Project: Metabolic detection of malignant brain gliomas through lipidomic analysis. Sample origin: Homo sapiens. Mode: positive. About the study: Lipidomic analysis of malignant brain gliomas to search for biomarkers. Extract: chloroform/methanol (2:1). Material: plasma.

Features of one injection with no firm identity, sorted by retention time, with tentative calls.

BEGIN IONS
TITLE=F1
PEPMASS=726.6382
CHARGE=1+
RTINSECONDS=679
59.0611 233
88.1123 46
95.0861 55 C7H11+
133.1012 43 C10H13+
159.1171 66 C12H15+
359.2187 65
367.3345 178 C27H43+
385.3466 68 C27H45O+
501.5360 42
726.6384 999 C47H84NO4+ precursor
END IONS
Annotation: Tentative composition C47H84NO4+.

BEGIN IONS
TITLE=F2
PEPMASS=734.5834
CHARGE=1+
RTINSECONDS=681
81.0704 181 C6H9+
95.0859 237 C7H11+
109.1014 186 C8H13+
135.1167 186 C10H15+
147.1167 275 C11H15+
149.1324 100 C11H17+
161.1322 225 C12H17+
175.1480 104 C13H19+
369.3510 999
370.3542 175
END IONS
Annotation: Tentative composition C42H81NNaO7+. This ion alone may not settle the call.

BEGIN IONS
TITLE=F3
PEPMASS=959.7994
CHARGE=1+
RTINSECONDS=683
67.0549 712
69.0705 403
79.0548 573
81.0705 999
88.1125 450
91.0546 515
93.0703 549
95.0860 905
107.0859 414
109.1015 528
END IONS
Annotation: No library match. No formula scored well. Small ions: 109.1015 C8H13+, 107.0859 C8H11+, 95.0860 C7H11+, 93.0703 C7H9+, 91.0546 C7H7+, 88.1125 C5H14N+, 81.0705 C6H9+, 79.0548 C6H7+, 69.0705 C5H9+, 67.0549 C5H7+.

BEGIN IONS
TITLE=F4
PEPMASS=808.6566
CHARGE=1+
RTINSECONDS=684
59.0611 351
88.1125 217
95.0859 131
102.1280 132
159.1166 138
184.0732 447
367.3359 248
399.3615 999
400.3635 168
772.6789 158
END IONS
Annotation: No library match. No formula scored well. Small ions: 102.1280 C6H16N+, 95.0859 C7H11+, 88.1125 C5H14N+, 59.0611 C2H7N2+.

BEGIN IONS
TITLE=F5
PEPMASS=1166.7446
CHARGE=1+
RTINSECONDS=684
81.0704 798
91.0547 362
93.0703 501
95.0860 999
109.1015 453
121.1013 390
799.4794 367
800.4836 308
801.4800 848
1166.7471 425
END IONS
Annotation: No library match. No formula scored well. Small ions: 121.1013 C9H13+, 109.1015 C8H13+, 95.0860 C7H11+, 93.0703 C7H9+, 91.0547 C7H7+, 81.0704 C6H9+.

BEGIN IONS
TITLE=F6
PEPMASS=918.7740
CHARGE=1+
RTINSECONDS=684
67.0549 726 C5H7+
69.0706 376 C5H9+
81.0705 999 C6H9+
83.0861 364 C6H11+
93.0703 468 C7H9+
95.0860 883 C7H11+
109.1015 425 C8H13+
573.4871 552 C37H65O4+
589.4821 570 C37H65O5+
615.4974 410 C39H67O5+
END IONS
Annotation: Tentative composition C56H104NO8+.

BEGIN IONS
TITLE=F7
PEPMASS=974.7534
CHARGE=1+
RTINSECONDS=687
74.0971 505 C4H12N+
79.0549 324 C6H7+
81.0705 999 C6H9+
88.1125 752 C5H14N+
91.0547 319 C7H7+
93.0704 476 C7H9+
95.0860 807 C7H11+
107.0860 332 C8H11+
109.1015 362 C8H13+
616.5013 328
END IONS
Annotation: C54H104NO13+; most likely C54H103NO13 as [M+H]+. No structure assigned. Likely class: Sphingolipids. A better scan would help confirm this.

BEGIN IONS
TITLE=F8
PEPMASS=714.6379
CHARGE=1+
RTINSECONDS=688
81.0704 142 C6H9+
83.0861 84 C6H11+
95.0859 178 C7H11+
109.1014 153 C8H13+
135.1167 150 C10H15+
147.1166 241 C11H15+
161.1322 202 C12H17+
175.1478 88 C13H19+
369.3510 999 C27H45+
370.3542 225
END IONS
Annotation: Tentative composition C46H84NO4+.

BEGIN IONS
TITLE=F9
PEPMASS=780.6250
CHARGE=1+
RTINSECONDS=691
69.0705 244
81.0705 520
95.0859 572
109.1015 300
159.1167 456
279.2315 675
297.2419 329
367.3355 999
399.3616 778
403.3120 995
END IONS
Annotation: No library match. No formula scored well. Small ions: 109.1015 C8H13+, 95.0859 C7H11+, 81.0705 C6H9+, 69.0705 C5H9+.

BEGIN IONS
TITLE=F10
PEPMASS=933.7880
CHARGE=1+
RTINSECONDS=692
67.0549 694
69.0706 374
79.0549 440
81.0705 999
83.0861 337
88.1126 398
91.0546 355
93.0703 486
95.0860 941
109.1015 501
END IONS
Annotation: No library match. No formula scored well. Small ions: 109.1015 C8H13+, 95.0860 C7H11+, 93.0703 C7H9+, 91.0546 C7H7+, 88.1126 C5H14N+, 83.0861 C6H11+, 81.0705 C6H9+, 79.0549 C6H7+, 69.0706 C5H9+, 67.0549 C5H7+.

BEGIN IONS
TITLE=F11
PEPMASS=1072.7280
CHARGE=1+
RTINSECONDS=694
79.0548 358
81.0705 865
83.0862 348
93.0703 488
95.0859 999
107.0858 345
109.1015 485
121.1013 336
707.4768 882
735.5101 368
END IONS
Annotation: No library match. No formula scored well. Small ions: 121.1013 C9H13+, 109.1015 C8H13+, 107.0858 C8H11+, 95.0859 C7H11+, 93.0703 C7H9+, 83.0862 C6H11+, 81.0705 C6H9+, 79.0548 C6H7+.

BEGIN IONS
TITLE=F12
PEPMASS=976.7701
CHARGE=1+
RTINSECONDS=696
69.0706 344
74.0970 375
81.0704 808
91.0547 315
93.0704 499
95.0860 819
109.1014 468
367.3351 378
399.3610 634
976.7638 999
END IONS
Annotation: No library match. No formula scored well. Small ions: 109.1014 C8H13+, 95.0860 C7H11+, 93.0704 C7H9+, 91.0547 C7H7+, 81.0704 C6H9+, 74.0970 C4H12N+, 69.0706 C5H9+.

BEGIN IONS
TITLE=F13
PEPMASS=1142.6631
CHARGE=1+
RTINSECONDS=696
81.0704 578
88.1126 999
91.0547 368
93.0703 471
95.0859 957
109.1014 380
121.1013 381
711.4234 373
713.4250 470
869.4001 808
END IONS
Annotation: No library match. No formula scored well. Small ions: 121.1013 C9H13+, 109.1014 C8H13+, 95.0859 C7H11+, 93.0703 C7H9+, 91.0547 C7H7+, 88.1126 C5H14N+, 81.0704 C6H9+.

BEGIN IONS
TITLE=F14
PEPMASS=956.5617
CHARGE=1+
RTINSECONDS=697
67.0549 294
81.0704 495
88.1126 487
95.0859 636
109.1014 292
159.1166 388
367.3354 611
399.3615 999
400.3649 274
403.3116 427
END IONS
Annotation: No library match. No formula scored well. Small ions: 109.1014 C8H13+, 95.0859 C7H11+, 88.1126 C5H14N+, 81.0704 C6H9+, 67.0549 C5H7+.

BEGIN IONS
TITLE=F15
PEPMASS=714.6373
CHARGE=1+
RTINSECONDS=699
81.0704 183 C6H9+
83.0860 100 C6H11+
95.0859 214 C7H11+
109.1014 188 C8H13+
135.1168 179 C10H15+
147.1166 270 C11H15+
161.1323 214 C12H17+
175.1478 101 C13H19+
369.3510 999 C27H45+
370.3542 224
END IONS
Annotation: Tentative composition C46H84NO4+.

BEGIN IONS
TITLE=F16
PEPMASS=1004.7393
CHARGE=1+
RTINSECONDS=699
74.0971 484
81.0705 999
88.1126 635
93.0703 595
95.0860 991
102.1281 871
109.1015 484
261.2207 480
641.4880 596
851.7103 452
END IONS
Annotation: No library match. No formula scored well. Small ions: 109.1015 C8H13+, 102.1281 C6H16N+, 95.0860 C7H11+, 93.0703 C7H9+, 88.1126 C5H14N+, 81.0705 C6H9+, 74.0971 C4H12N+.

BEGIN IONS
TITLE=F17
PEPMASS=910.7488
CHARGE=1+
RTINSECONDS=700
67.0549 935 C5H7+
69.0706 428 C5H9+
79.0548 522 C6H7+
81.0705 999 C6H9+
91.0546 405 C7H7+
93.0704 539 C7H9+
95.0859 882 C7H11+
109.1013 462 C8H13+
599.5035 404 C39H67O4+
613.4813 423 C39H65O5+
END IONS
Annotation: Tentative composition C57H100NO7+.

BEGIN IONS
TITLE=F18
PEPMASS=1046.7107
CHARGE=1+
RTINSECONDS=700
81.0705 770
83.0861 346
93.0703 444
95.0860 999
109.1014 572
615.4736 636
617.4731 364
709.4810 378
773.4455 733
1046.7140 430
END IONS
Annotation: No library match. No formula scored well. Small ions: 109.1014 C8H13+, 95.0860 C7H11+, 93.0703 C7H9+, 83.0861 C6H11+, 81.0705 C6H9+.

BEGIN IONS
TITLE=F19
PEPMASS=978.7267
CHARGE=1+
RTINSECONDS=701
74.0971 799 C4H12N+
79.0549 399 C6H7+
81.0705 999 C6H9+
88.1126 582 C5H14N+
93.0703 563 C7H9+
95.0860 928 C7H11+
109.1014 579 C8H13+
261.2210 658
615.4745 984 C40H64NaO3+
637.4586 440
END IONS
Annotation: Tentative composition C58H101NNaO9+. This ion alone may not settle the call.

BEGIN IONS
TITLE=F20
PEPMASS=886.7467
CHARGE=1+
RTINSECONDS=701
67.0549 758 C5H7+
69.0706 381 C5H9+
79.0548 320 C6H7+
81.0704 999 C6H9+
93.0704 394 C7H9+
95.0860 923 C7H11+
109.1015 464 C8H13+
121.1013 302 C9H13+
589.4819 696 C37H65O5+
599.5024 334 C39H67O4+
END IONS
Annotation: Tentative composition C55H100NO7+.

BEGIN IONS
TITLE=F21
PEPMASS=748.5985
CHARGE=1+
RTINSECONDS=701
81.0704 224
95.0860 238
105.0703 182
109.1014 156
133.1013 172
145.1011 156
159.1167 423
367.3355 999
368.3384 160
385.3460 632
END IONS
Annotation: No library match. No formula scored well. Small ions: 133.1013 C10H13+, 109.1014 C8H13+, 105.0703 C8H9+, 95.0860 C7H11+, 81.0704 C6H9+.

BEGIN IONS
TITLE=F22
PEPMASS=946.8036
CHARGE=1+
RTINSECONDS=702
67.0549 763 C5H7+
69.0705 368 C5H9+
81.0705 999 C6H9+
83.0861 436 C6H11+
93.0704 385 C7H9+
95.0860 892 C7H11+
109.1014 423 C8H13+
601.5189 626 C39H69O4+
615.4971 519 C39H67O5+
617.5132 783 C39H69O5+
END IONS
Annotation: Tentative composition C58H108NO8+.

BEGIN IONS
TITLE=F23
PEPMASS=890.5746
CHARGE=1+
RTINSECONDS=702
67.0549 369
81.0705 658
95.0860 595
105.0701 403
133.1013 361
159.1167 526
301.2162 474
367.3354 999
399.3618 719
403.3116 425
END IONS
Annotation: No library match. No formula scored well. Small ions: 133.1013 C10H13+, 105.0701 C8H9+, 95.0860 C7H11+, 81.0705 C6H9+, 67.0549 C5H7+.

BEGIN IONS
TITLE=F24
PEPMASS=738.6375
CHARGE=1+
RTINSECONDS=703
81.0704 183 C6H9+
83.0861 103 C6H11+
95.0859 205 C7H11+
109.1014 194 C8H13+
135.1168 174 C10H15+
147.1167 290 C11H15+
161.1323 236 C12H17+
175.1478 113 C13H19+
369.3510 999 C27H45+
370.3546 168
END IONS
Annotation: [M+NH4]+ of C48H80O4; a weak lead is CCCCCC1CCC(C2CCC(OC(=O)CCC(=O)OC3CCC4(C)C(=CCC5C4CCC4(C)C(C(C)CCCC(C)C)CCC54)C3)CC2)CC1 or something close to it. Likely class: Steroids and steroid derivatives.
Structure candidates for C48H80O4 [M+NH4]+, most likely first: CCCCCC1CCC(C2CCC(OC(=O)CCC(=O)OC3CCC4(C)C(=CCC5C4CCC4(C)C(C(C)CCCC(C)C)CCC54)C3)CC2)CC1 (22%) | CCCCCc1cc(CO)c(CCCCCCCCCCC(=O)OC2CCC3(C)C(=CCC4C3CCC3(C)C(C(C)CCCC(C)C)CCC43)C2)o1 (in silico) (3%) | other (75%)

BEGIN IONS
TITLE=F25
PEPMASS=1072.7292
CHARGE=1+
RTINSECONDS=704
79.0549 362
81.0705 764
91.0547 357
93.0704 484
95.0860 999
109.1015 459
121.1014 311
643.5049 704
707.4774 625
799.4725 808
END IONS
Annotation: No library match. No formula scored well. Small ions: 121.1014 C9H13+, 109.1015 C8H13+, 95.0860 C7H11+, 93.0704 C7H9+, 91.0547 C7H7+, 81.0705 C6H9+, 79.0549 C6H7+.

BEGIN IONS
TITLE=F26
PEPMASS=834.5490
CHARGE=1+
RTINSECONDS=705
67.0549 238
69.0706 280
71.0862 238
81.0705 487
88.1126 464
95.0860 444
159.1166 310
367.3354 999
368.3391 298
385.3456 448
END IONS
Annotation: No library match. No formula scored well. Small ions: 95.0860 C7H11+, 88.1126 C5H14N+, 81.0705 C6H9+, 71.0862 C5H11+, 69.0706 C5H9+, 67.0549 C5H7+.

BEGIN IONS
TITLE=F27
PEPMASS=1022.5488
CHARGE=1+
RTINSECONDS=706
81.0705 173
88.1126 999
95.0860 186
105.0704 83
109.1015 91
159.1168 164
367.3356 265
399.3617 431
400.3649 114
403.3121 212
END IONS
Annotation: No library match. No formula scored well. Small ions: 109.1015 C8H13+, 105.0704 C8H9+, 95.0860 C7H11+, 88.1126 C5H14N+, 81.0705 C6H9+.

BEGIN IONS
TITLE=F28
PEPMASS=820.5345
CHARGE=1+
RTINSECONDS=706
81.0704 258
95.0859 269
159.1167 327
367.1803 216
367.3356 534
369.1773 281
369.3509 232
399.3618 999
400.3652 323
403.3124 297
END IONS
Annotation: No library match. No formula scored well. Small ions: 95.0859 C7H11+, 81.0704 C6H9+.

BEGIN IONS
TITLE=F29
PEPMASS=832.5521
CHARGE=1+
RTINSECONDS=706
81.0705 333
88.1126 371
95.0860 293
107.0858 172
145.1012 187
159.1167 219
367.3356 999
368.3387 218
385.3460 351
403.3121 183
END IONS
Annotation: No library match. No formula scored well. Small ions: 107.0858 C8H11+, 95.0860 C7H11+, 88.1126 C5H14N+, 81.0705 C6H9+.

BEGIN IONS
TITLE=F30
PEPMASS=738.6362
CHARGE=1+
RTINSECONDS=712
81.0704 196 C6H9+
88.1125 178
95.0859 221 C7H11+
109.1015 182 C8H13+
135.1168 160 C10H15+
147.1166 249 C11H15+
161.1323 215 C12H17+
175.1480 115 C13H19+
369.3510 999 C27H45+
370.3540 161
END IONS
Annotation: [M+NH4]+ of C48H80O4; a weak lead is CCCCCC1CCC(C2CCC(OC(=O)CCC(=O)OC3CCC4(C)C(=CCC5C4CCC4(C)C(C(C)CCCC(C)C)CCC54)C3)CC2)CC1 or something close to it. Likely class: Steroids and steroid derivatives.
Structure candidates for C48H80O4 [M+NH4]+, most likely first: CCCCCC1CCC(C2CCC(OC(=O)CCC(=O)OC3CCC4(C)C(=CCC5C4CCC4(C)C(C(C)CCCC(C)C)CCC54)C3)CC2)CC1 (22%) | CCCCCc1cc(CO)c(CCCCCCCCCCC(=O)OC2CCC3(C)C(=CCC4C3CCC3(C)C(C(C)CCCC(C)C)CCC43)C2)o1 (in silico) (3%) | other (75%)

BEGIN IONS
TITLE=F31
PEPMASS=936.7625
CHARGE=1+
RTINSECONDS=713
67.0549 845 C5H7+
79.0548 500 C6H7+
81.0705 989 C6H9+
88.1126 516
91.0547 506 C7H7+
93.0703 609 C7H9+
95.0860 999 C7H11+
105.0703 406 C8H9+
109.1015 449 C8H13+
575.5027 839 C37H67O4+
END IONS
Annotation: Tentative composition C59H102NO7+.

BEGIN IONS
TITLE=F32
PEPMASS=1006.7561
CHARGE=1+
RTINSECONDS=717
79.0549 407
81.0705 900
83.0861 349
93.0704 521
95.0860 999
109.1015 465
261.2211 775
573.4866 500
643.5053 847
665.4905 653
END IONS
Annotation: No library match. No formula scored well. Small ions: 109.1015 C8H13+, 95.0860 C7H11+, 93.0704 C7H9+, 83.0861 C6H11+, 81.0705 C6H9+, 79.0549 C6H7+.

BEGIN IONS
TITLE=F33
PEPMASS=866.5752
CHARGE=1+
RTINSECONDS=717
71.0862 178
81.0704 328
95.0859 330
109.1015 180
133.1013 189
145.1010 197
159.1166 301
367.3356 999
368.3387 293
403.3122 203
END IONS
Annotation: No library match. No formula scored well. Small ions: 133.1013 C10H13+, 109.1015 C8H13+, 95.0859 C7H11+, 81.0704 C6H9+, 71.0862 C5H11+.

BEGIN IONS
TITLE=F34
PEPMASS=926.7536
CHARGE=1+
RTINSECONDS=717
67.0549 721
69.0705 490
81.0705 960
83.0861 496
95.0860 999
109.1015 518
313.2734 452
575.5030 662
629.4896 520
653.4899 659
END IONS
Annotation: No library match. No formula scored well. Small ions: 109.1015 C8H13+, 95.0860 C7H11+, 83.0861 C6H11+, 81.0705 C6H9+, 69.0705 C5H9+, 67.0549 C5H7+.
